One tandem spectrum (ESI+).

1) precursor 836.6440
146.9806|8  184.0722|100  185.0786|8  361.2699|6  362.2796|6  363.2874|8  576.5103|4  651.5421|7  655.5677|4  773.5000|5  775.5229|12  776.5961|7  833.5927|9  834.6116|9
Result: Ion formula probably C49H89NO7P+. Retention time: 10.2 min.

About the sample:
Sample origin: Homo sapiens
MS platform: maXis
Preparation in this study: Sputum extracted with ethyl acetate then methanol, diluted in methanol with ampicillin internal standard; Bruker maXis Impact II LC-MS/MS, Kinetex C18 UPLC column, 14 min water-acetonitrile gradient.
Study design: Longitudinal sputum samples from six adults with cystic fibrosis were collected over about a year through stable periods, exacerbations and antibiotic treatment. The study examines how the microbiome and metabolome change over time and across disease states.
Sample metadata: material: sputum; extract: ethyl acetate and methanol; clinical group: cystic fibrosis; method: Bruker maXis Impact II, C18 reversed-phase LC-MS/MS
Data set: Longitudinal CF Sputum Samples
Keywords: Cystic Fibrosis
